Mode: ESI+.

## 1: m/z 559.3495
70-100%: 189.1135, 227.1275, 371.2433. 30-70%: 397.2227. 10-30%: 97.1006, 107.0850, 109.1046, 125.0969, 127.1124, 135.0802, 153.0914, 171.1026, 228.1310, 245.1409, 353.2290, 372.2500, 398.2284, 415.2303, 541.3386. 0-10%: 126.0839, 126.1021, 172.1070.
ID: Ion formula probably C29H51O10+. tR 6.3 min.
Assigned peaks: 97.1006: C7H13+ | 107.0850: C8H11+ | 125.0969: C8H13O+ | 127.1124: C8H15O+ | 135.0802: C9H11O+ | 153.0914: C9H13O2+ | 171.1026: C9H15O3+ | 227.1275: C12H19O4+ | 371.2433: C20H35O6+ (loss of C9H16O4) | 397.2227: C21H33O7+ (loss of C8H18O3) | 415.2303: C21H35O8+ (loss of C8H16O2) | 541.3386: C29H49O9+ (loss of H2O)

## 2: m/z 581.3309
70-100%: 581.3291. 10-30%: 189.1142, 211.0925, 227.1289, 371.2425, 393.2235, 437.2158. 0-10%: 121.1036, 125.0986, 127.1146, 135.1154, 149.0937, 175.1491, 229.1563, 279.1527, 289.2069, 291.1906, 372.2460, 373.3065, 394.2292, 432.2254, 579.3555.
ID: Ion formula probably C29H50NaO10+. tR 6.3 min.
Assigned peaks: 149.0937: C8H14NaO+ | 175.1491: C13H19+ | 227.1289: C12H19O4+ | 229.1563: C14H22NaO+ | 373.3065: C23H42NaO2+ | 393.2235: C20H34NaO6+ (loss of C9H16O4) | 437.2158: C21H34NaO8+ (loss of C8H16O2) | 581.3291: C29H50NaO10+ precursor

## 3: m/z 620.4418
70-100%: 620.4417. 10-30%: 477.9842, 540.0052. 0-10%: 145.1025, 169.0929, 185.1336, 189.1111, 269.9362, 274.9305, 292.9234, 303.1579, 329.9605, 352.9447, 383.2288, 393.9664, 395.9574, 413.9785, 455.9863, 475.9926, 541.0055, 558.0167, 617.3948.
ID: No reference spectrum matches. No formula scored well. tR 6.8 min.

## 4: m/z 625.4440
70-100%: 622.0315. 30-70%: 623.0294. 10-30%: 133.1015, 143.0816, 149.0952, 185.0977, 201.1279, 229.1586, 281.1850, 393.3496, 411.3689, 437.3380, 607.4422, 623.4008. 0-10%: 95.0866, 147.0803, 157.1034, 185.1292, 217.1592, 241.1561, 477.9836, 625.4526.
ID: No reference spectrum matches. No formula scored well. Low-mass fragments fit 143.0816 C6H11N2O2+, 133.1015 C10H13+. tR 7.1 min.

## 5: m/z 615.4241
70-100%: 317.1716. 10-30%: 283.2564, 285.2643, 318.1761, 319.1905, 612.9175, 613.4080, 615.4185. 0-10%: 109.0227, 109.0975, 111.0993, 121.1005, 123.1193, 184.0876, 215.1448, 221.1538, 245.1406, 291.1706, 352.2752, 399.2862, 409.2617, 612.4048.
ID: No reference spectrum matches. No formula scored well. Low-mass fragments fit 121.1005 C9H13+. tR 7.4 min.

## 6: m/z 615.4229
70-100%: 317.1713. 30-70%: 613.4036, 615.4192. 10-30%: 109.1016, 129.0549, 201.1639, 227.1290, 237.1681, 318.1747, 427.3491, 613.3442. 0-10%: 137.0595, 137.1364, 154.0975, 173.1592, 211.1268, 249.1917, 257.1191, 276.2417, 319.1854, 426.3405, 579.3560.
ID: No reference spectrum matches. No formula scored well. Low-mass fragments fit 109.1016 C8H13+. tR 7.4 min.

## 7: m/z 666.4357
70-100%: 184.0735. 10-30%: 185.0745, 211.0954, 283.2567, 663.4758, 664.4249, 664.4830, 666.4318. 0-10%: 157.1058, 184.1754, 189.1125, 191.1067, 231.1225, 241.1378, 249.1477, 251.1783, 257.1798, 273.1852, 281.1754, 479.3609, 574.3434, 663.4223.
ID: Ion formula probably C33H65NO10P+. A better scan would help confirm this. Confidence 0.77. tR 7.4 min.
Assigned peaks: 184.0735: C5H15NO4P+ | 189.1125: C9H17O4+ | 191.1067: C12H15O2+ | 211.0954: C11H15O4+ | 231.1225: C11H19O5+ | 249.1477: C15H21O3+ | 273.1852: C18H25O2+ | 281.1754: C16H25O4+

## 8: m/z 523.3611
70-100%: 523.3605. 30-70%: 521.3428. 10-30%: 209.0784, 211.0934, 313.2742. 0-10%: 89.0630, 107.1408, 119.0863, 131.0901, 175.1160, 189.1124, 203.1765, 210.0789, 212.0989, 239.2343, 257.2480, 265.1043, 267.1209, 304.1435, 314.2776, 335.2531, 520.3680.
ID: Composition C28H52NaO7+; not identified further. Confidence 1.00. tR 7.7 min.
Assigned peaks: 189.1124: C9H17O4+ | 209.0784: C9H14NaO4+ | 211.0934: C9H16NaO4+ | 257.2480: C16H33O2+ | 265.1043: C12H18NaO5+ | 267.1209: C12H20NaO5+ | 313.2742: C19H37O3+ | 523.3605: C28H52NaO7+ precursor

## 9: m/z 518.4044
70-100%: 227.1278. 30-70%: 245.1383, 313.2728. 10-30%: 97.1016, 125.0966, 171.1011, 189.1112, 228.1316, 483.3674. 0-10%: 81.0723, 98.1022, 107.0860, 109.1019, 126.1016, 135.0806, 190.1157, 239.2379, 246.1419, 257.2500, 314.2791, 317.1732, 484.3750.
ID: Ion formula probably C28H56NO7+. tR 7.7 min.
Assigned peaks: 97.1016: C7H13+ | 107.0860: C8H11+ | 109.1019: C8H13+ | 125.0966: C8H13O+ | 135.0806: C9H11O+ | 171.1011: C9H15O3+ | 189.1112: C9H17O4+ | 227.1278: C12H19O4+ | 245.1383: C12H21O5+ | 313.2728: C19H37O3+ | 483.3674: C28H51O6+ (loss of H2O + NH3)

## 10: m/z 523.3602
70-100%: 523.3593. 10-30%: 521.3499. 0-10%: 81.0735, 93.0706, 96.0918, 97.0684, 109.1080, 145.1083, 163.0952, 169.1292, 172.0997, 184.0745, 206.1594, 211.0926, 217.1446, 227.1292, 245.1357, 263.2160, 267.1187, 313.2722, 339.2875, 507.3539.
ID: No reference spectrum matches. No formula scored well. Low-mass fragments fit 93.0706 C7H9+. tR 7.8 min.

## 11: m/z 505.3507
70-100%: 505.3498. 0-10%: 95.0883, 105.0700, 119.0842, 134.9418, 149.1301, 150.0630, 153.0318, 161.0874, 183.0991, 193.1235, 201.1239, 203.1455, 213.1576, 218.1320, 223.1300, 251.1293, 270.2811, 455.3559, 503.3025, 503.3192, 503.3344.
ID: Ion formula probably C28H50NaO6+. tR 8.0 min.

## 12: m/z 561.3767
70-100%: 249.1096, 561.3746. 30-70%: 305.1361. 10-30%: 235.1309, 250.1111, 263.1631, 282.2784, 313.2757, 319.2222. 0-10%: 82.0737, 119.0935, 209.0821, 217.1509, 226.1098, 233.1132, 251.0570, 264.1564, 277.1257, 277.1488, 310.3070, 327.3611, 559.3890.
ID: Ion formula probably C31H54NaO7+. A better scan would help confirm this. Confidence 0.73. tR 8.0 min.
Assigned peaks: 209.0821: C11H13O4+ | 235.1309: C12H20NaO3+ | 249.1096: C12H18NaO4+ | 277.1257: C10H22NaO7+ | 305.1361: C15H22NaO5+ | 313.2757: C19H37O3+ | 327.3611: C22H47O+ | 561.3746: C31H54NaO7+ precursor

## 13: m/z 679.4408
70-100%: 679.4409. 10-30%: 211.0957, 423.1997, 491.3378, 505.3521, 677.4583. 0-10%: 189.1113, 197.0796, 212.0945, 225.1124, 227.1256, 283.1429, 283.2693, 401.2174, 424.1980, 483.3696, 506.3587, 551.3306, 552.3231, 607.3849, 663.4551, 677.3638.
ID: Ion formula probably C36H64NaO10+. tR 8.0 min.
Assigned peaks: 189.1113: C9H17O4+ | 197.0796: C8H14NaO4+ | 211.0957: C11H15O4+ | 225.1124: C12H17O4+ | 227.1256: C10H20NaO4+ | 401.2174: C20H33O8+ | 423.1997: C20H32NaO8+ | 483.3696: C28H51O6+ (loss of C8H13NaO4) | 679.4409: C36H64NaO10+ precursor

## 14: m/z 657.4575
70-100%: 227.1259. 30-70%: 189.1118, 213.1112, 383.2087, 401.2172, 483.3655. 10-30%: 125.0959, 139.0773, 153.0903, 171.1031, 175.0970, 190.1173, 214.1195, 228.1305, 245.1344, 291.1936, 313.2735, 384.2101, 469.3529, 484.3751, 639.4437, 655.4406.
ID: Composition C36H65O10+; not identified further. Confidence 0.99. tR 8.0 min.
Assigned peaks: 125.0959: C8H13O+ | 153.0903: C9H13O2+ | 175.0970: C8H15O4+ | 189.1118: C9H17O4+ | 213.1112: C11H17O4+ | 313.2735: C19H37O3+ | 383.2087: C20H31O7+ | 401.2172: C20H33O8+ | 469.3529: C27H49O6+ (loss of C9H16O4) | 483.3655: C28H51O6+ (loss of C8H14O4) | 639.4437: C36H63O9+ (loss of H2O)

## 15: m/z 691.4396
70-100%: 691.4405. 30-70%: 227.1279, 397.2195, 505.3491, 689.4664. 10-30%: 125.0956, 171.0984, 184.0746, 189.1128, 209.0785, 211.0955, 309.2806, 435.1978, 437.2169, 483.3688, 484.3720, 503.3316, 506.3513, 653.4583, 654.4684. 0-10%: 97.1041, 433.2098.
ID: Ion formula probably C37H64NaO10+. Confidence 0.59. tR 8.1 min.
Assigned peaks: 125.0956: C8H13O+ | 171.0984: C7H16NaO3+ | 189.1128: C9H17O4+ | 209.0785: C9H14NaO4+ | 227.1279: C12H19O4+ | 309.2806: C20H37O2+ | 397.2195: C19H34NaO7+ | 433.2098: C20H33O10+ | 435.1978: C21H32NaO8+ | 503.3316: C28H48NaO6+ (loss of C9H16O4) | 505.3491: C28H50NaO6+ (loss of C9H14O4) | 691.4405: C37H64NaO10+ precursor

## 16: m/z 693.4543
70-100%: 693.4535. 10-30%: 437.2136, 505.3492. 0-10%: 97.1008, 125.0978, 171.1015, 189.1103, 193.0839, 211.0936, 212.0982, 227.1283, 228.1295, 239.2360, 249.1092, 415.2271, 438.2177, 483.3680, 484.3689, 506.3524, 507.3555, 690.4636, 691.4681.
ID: Ion formula probably C37H66NaO10+. tR 8.1 min.
Assigned peaks: 97.1008: C7H13+ | 171.1015: C9H15O3+ | 193.0839: C9H14NaO3+ | 211.0936: C9H16NaO4+ | 227.1283: C12H19O4+ | 239.2360: C16H31O+ | 249.1092: C12H18NaO4+ | 437.2136: C21H34NaO8+ | 505.3492: C28H50NaO6+ (loss of C9H16O4) | 693.4535: C37H66NaO10+ precursor

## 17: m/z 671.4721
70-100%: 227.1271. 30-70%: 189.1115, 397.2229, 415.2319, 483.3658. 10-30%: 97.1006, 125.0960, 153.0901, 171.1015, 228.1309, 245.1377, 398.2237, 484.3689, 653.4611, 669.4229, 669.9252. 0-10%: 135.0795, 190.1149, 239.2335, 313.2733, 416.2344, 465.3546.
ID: Ion formula probably C37H67O10+. tR 8.2 min.
Assigned peaks: 97.1006: C7H13+ | 125.0960: C8H13O+ | 135.0795: C9H11O+ | 153.0901: C9H13O2+ | 171.1015: C9H15O3+ | 189.1115: C9H17O4+ | 227.1271: C12H19O4+ | 245.1377: C12H21O5+ | 313.2733: C19H37O3+ | 397.2229: C21H33O7+ | 415.2319: C21H35O8+ | 465.3546: C28H49O5+ | 483.3658: C28H51O6+ (loss of C9H16O4) | 653.4611: C37H65O9+ (loss of H2O)

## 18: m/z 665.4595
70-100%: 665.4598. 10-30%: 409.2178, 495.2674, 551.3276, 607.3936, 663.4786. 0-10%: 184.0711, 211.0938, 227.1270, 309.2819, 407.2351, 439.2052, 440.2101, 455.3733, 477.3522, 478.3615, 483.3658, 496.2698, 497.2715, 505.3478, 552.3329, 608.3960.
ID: Composition C36H66NaO9+; not identified further. A better scan would help confirm this. tR 8.2 min.

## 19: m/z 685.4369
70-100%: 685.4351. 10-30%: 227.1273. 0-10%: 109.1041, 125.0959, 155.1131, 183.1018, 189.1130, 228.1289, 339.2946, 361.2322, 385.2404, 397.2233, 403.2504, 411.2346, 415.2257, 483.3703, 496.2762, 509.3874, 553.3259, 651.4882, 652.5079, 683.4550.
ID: Composition C42H63NaO4P+; not identified further. This ion alone may not settle the call. tR 8.2 min.

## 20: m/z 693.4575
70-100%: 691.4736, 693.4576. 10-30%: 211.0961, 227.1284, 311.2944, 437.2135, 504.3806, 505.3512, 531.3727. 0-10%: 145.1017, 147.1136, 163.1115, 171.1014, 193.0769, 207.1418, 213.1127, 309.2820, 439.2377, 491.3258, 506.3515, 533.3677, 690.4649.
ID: Ion formula probably C37H66NaO10+. A better scan would help confirm this. tR 8.2 min.

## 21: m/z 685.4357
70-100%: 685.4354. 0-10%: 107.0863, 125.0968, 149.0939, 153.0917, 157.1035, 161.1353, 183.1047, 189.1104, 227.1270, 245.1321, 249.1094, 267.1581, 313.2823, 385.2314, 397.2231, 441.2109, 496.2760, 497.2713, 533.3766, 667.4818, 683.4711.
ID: Ion formula probably C42H63NaO4P+. This ion alone may not settle the call. tR 8.3 min.

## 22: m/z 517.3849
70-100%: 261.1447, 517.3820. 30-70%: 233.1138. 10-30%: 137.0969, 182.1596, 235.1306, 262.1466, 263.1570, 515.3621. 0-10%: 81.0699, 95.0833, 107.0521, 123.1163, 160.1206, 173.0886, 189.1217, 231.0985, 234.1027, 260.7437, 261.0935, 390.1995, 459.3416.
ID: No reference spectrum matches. No formula scored well. Low-mass fragments fit 137.0969 C9H13O+, 123.1163 C9H15+, 81.0699 C6H9+. tR 8.4 min.

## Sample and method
Organism or sample type: Homo sapiens
MS platform: maXis
Preparation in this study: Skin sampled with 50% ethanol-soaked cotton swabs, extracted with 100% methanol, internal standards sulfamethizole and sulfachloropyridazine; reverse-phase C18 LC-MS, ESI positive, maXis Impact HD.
Clinical group: transplant recipients, chronic illness
Treatment: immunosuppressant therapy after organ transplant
Extract: methanol 100%
Side: Right
Material: face skin swab
Time: lab visit
Method: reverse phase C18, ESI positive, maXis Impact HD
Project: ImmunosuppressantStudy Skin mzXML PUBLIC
